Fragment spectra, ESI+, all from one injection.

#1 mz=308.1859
Short [below 10%]: m/z 248.164 290.177 [C17H24NO3+] 290.214 208.133 85.029 [C4H5O2+] 178.160 [C12H20N+] 234.149 [C14H20NO2+] 220.136 77.044 74.097 [C4H12N+] 238.199 176.144 [C12H18N+] 69.034 [C4H5O+] 59.050 [C3H7O+]
Tall [above 50% of base peak]: m/z 308.185 [C17H26NO4+ precursor]
Call: Composition C17H26NO4+; not identified further. Confidence 0.92. Elutes at 41 s.
Chance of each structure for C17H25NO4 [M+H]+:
  CC1CC(C2CCC3C4C(CCCN23)OC(=O)C4C)OC1=O (4%)
  CC1OC2C(C)C(=O)OC2C1C1CCCCN2C(=O)CCC12 (4%)
  CCC1C2C(CCCN3C(=O)CCC23)OC12CC(C)C(=O)O2 (3%)
  something else (89%)

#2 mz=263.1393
Short [below 10%]: m/z 217.135 219.094 203.118 [C12H15N2O+] 231.113 [C13H15N2O2+] 246.112 245.094 235.108 [C12H15N2O3+] 245.157 218.119 [C13H16NO2+] 121.102 [C9H13+] 145.101 [C11H13+] 227.119 [C14H15N2O+] 107.087 [C8H11+ (piece *C1=CC2CCC(C1)C2)] 135.117 [C10H15+] 175.112 [C12H15O+] 213.102 [C13H13N2O+]
Medium [10-50%]: m/z 245.129 [C14H17N2O2+]
Tall [above 50% of base peak]: m/z 263.140 [C14H19N2O3+ precursor]
Call: [M+H]+ of C14H18N2O3, probably Reposal, CCC1(C2=CC3CCC(C2)C3)C(=O)NC(=O)NC1=O. Class: Diazines. Confidence 0.71. Elutes at 41 s.
Chance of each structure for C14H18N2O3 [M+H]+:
  Reposal, CCC1(C2=CC3CCC(C2)C3)C(=O)NC(=O)NC1=O (71%)
  something else (29%)

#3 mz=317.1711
Short [below 10%]: m/z 209.092 219.824 245.142 74.097 86.097 285.146 299.135
Medium [10-50%]: m/z 73.065 [C4H9O+] 186.100 230.090 [C9H14N2O5+•]
Tall [above 50% of base peak]: m/z 245.113 [C10H17N2O5+]
Call: C14H25N2O6+; most likely C14H24N2O6 as [M+H]+. No structure assigned. Class: Carboxylic acids and derivatives. Confidence 0.71. Elutes at 56 s.

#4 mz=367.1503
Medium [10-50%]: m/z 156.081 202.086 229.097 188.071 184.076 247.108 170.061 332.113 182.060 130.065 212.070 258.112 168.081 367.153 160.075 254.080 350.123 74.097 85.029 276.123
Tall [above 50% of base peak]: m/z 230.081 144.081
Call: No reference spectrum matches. Formula: undetermined. Mass differences fit H2O + NH3 to 332.113. Low-mass fragments fit 156.081 C11H10N+, 144.081 C10H10N+, 130.065 C9H8N+, 85.029 C4H5O2+, 74.097 C4H12N+. Possible markers: 130.065 (indole methylene). Elutes at 65 s.

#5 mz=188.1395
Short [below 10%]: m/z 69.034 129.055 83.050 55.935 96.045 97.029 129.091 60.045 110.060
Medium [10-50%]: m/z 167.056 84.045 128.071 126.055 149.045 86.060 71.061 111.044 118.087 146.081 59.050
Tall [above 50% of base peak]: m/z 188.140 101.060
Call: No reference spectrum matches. Formula: undetermined. Low-mass fragments fit 129.091 C7H13O2+, 128.071 C6H10NO2+, 118.087 C5H12NO2+, 101.060 C5H9O2+, 86.060 C4H8NO+, 84.045 C4H6NO+, 83.050 C5H7O+, 71.061 C3H7N2+, 59.050 C3H7O+. Possible markers: 84.045 (glutamate or glutamine fragment). Elutes at 67 s.

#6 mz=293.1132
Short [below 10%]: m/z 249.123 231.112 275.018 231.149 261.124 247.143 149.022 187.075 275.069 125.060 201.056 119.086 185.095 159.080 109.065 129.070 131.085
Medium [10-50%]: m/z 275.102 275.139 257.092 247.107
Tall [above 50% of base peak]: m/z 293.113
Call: C14H17N2O5+; most likely C14H16N2O5 as [M+H]+. No structure assigned. Elutes at 95 s.

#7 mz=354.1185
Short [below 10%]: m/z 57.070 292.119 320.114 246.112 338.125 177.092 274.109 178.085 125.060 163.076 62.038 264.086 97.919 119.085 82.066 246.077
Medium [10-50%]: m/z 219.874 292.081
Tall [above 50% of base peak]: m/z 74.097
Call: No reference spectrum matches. Formula: undetermined. Low-mass fragments fit 125.060 C7H9O2+, 74.097 C4H12N+, 57.070 C4H9+. Elutes at 114 s.

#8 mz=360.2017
Short [below 10%]: m/z 144.103 [C7H14NO2+] 86.097 [C5H12N+] 332.119 100.113 [C6H14N+] 125.060 [C7H9O2+] 55.019 [C3H3O+] 83.050 [C5H7O+] 60.082 [C3H10N+] 79.055 [C6H7+] 236.151 95.050 [C6H7O+] 325.092 314.111 279.088 150.092 [C9H12NO+] 129.055 [C6H9O3+] 182.082 [C9H12NO3+] 94.066 [C6H8N+]
Medium [10-50%]: m/z 74.097 [C4H12N+] 97.065 [C6H9O+] 58.066 [C3H8N+]
Tall [above 50% of base peak]: m/z 360.204 [C17H30NO7+ precursor]
Call: Tentative composition C17H30NO7+. Confidence 0.74. Elutes at 115 s.

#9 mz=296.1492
Medium [10-50%]: m/z 123.044 [C7H7O2+] 204.138 [C13H18NO+] 86.097 [C5H12N+] 250.109 121.065 [C8H9O+] 165.054 [C9H9O3+] 278.176 278.067 278.140 [C15H20NO4+] 220.261 222.150 [C13H20NO2+] 147.045 [C9H7O2+] 161.096 [C11H13O+] 135.068 [C8H9NO+•] 260.092 70.066 [C4H8N+] 81.070 [C6H9+] 232.097 [C13H14NO3+]
Tall [above 50% of base peak]: m/z 296.151 [C15H22NO5+ precursor] 250.144 [C14H20NO3+] 74.097 [C4H12N+] 278.103
Call: [M+H]+ of C15H21NO5; a weak lead is CC(C)CC(NC(Cc1ccc(O)cc1)C(=O)O)C(=O)O or something close to it. Class: Carboxylic acids and derivatives. Confidence 0.69. Elutes at 117 s.
Chance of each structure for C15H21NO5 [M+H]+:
  CC(C)CC(NC(Cc1ccc(O)cc1)C(=O)O)C(=O)O (7%)
  CCC(C)C(NC(Cc1ccc(O)cc1)C(=O)O)C(=O)O (3%)
  something else (90%)

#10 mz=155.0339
Short [below 10%]: m/z 112.016 81.070 67.018 [C4H3O+] 131.974 113.060 73.077 67.055 [C5H7+] 137.060 109.102 95.013 [C5H3O2+] 90.948 85.065
Medium [10-50%]: m/z 84.021 71.050 [C4H7O+] 127.039 [C6H7O3+] 155.034 [C7H7O4+ precursor] 109.065 95.050 55.019 [C3H3O+] 113.964 72.938
Tall [above 50% of base peak]: m/z 99.044 [C5H7O2+]
Call: C7H7O4+; most likely C7H6O4 as [M+H]+. No structure assigned. Confidence 0.84. Elutes at 119 s.
Chance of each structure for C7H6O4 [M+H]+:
  2-(3-methoxy-5-oxofuran-2-ylidene)acetaldehyde, COC1=CC(=O)OC1=CC=O (7%)
  COc1cc(C=O)oc1C=O (in silico) (7%)
  5-methoxy-4-oxopyran-2-carbaldehyde, COc1coc(C=O)cc1=O (6%)
  something else (80%)

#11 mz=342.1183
Short [below 10%]: m/z 306.097 [C15H16NO6+] 296.111 278.101 57.071 [C4H9+] 260.095 208.097 [C11H14NO3+] 232.098 [C13H14NO3+] 219.221 250.107 206.081 [C11H12NO3+] 204.066 [C11H10NO3+] 86.097 [C5H12N+] 189.091 [C12H13O2+] 306.135 177.092 [C11H13O2+] 303.316 264.089 236.091 [C12H14NO4+] 93.070 [C7H9+] 70.065 [C4H8N+]
Medium [10-50%]: m/z 324.109 [C15H18NO7+]
Tall [above 50% of base peak]: m/z 74.097 [C4H12N+]
Call: C15H20NO8+; most likely C15H19NO8 as [M+H]+. No structure assigned. Confidence 0.86. Elutes at 119 s.

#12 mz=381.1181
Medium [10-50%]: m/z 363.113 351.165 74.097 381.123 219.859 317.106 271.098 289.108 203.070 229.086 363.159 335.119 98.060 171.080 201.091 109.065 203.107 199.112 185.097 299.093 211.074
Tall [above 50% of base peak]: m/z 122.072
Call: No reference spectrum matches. Formula: undetermined. Low-mass fragments fit 122.072 C6H8N3+, 109.065 C7H9O+, 98.060 C5H8NO+, 74.097 C4H12N+. Elutes at 121 s.

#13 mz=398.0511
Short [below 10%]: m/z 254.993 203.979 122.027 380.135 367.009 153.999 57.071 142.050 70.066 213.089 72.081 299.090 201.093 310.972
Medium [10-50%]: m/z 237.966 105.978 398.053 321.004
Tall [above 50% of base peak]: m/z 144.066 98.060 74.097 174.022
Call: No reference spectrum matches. Formula: undetermined. Low-mass fragments fit 144.066 C6H10NO3+, 98.060 C5H8NO+, 74.097 C4H12N+. Elutes at 141 s.

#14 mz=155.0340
Short [below 10%]: m/z 112.016 55.019 [C3H3O+] 113.964 67.018 [C4H3O+] 72.938 67.055 [C5H7+] 131.975 95.013 [C5H3O2+] 113.060 137.060 85.065 53.003 109.102 69.034
Medium [10-50%]: m/z 84.021 71.050 [C4H7O+] 127.039 [C6H7O3+] 155.034 [C7H7O4+ precursor] 109.065 95.050 81.071
Tall [above 50% of base peak]: m/z 99.044 [C5H7O2+]
Call: C7H7O4+; most likely C7H6O4 as [M+H]+. No structure assigned. Confidence 0.84. Elutes at 145 s.
Chance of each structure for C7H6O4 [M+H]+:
  2-(3-methoxy-5-oxofuran-2-ylidene)acetaldehyde, COC1=CC(=O)OC1=CC=O (7%)
  COc1cc(C=O)oc1C=O (in silico) (7%)
  5-methoxy-4-oxopyran-2-carbaldehyde, COc1coc(C=O)cc1=O (6%)
  something else (80%)

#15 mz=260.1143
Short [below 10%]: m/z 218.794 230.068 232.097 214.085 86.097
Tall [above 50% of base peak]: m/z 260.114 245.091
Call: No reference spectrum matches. Formula: undetermined. Elutes at 150 s.

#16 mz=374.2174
Short [below 10%]: m/z 100.112 [C6H14N+] 58.066 [C3H8N+] 111.081 [C7H11O+] 144.102 [C7H14NO2+] 236.149 [C10H22NO5+] 139.076 [C8H11O2+] 67.055 [C5H7+] 220.099 87.045 [C4H7O2+] 339.108 85.029 [C4H5O2+] 57.071 [C4H9+] 275.091 91.054 [C7H7+] 86.097 [C5H12N+] 213.113 [C11H17O4+] 95.050 [C6H7O+] 97.065 [C6H9O+] 293.103
Medium [10-50%]: m/z 74.097 [C4H12N+] 93.070 [C7H9+]
Tall [above 50% of base peak]: m/z 374.219 [C18H32NO7+ precursor]
Call: Tentative composition C18H32NO7+. Confidence 0.77. Elutes at 157 s.

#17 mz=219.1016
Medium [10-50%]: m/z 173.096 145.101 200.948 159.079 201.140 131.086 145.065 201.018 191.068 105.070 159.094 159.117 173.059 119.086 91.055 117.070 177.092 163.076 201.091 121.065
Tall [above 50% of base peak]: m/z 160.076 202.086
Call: Tentative composition C13H15O3+. Elutes at 159 s.

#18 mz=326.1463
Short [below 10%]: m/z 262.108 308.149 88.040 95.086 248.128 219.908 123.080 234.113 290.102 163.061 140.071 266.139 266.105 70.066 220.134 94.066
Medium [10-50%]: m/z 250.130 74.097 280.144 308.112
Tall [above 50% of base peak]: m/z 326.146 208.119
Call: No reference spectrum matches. Formula: undetermined. Low-mass fragments fit 140.071 C7H10NO2+, 123.080 C8H11O+, 95.086 C7H11+, 94.066 C6H8N+, 88.040 C3H6NO2+, 74.097 C4H12N+, 70.066 C4H8N+. Elutes at 161 s.

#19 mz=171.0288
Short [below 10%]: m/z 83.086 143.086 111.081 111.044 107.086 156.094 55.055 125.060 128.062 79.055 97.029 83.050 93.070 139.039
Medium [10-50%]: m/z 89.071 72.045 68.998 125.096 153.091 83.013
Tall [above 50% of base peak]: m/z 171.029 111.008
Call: C7H7O5+; most likely C7H6O5 as [M+H]+. No structure assigned. Elutes at 162 s.

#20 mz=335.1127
Medium [10-50%]: m/z 159.080 [C11H11O+] 229.084 317.193 171.117 [C13H15+] 169.101 [C13H13+] 227.107 [C15H15O2+] 215.107 [C14H15O2+] 145.101 [C11H13+] 197.096 [C14H13O+] 95.050 [C6H7O+] 74.097 185.096 [C13H13O+] 143.086 [C11H11+]
Tall [above 50% of base peak]: m/z 303.134 317.109 243.103 [C15H15O3+] 317.154 201.090 289.112 271.099 173.096 [C12H13O+] 157.101 [C12H13+]
Call: Tentative composition C17H19O7+. Confidence 0.60. Elutes at 169 s.

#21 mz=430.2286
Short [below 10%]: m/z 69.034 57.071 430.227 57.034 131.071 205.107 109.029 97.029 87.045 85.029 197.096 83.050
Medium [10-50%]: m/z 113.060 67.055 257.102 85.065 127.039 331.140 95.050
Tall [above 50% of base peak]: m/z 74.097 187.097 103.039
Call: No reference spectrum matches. Formula: undetermined. Low-mass fragments fit 131.071 C6H11O3+, 127.039 C6H7O3+, 113.060 C6H9O2+, 109.029 C6H5O2+, 103.039 C4H7O3+, 95.050 C6H7O+, 85.065 C5H9O+. Elutes at 170 s.

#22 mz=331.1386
Medium [10-50%]: m/z 127.039 [C6H7O3+] 74.097 169.086 [C9H13O3+] 97.029 [C5H5O2+] 285.113 99.044 [C5H7O2+] 85.065 [C5H9O+] 81.034 [C5H5O+] 197.097 [C14H13O+] 185.096 [C13H13O+] 183.117 [C14H15+] 267.103 313.114 239.108 201.091 [C13H13O2+] 211.112 173.044 [C7H9O5+] 83.050 [C5H7O+]
Tall [above 50% of base peak]: m/z 67.055 [C5H7+] 69.034 [C4H5O+] 113.060 [C6H9O2+] 95.050 [C6H7O+]
Call: Tentative composition C15H23O8+. Confidence 0.86. Elutes at 171 s.

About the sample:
Source given for the study: environmental samples
Mass spectrometer: Q Exactive HF
Preparation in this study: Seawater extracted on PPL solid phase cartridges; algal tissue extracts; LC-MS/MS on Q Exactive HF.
Material: seawater dissolved organic matter
Setting: kelp forest site 1
Extract: PPL solid phase extraction
Water position: Benthos
Data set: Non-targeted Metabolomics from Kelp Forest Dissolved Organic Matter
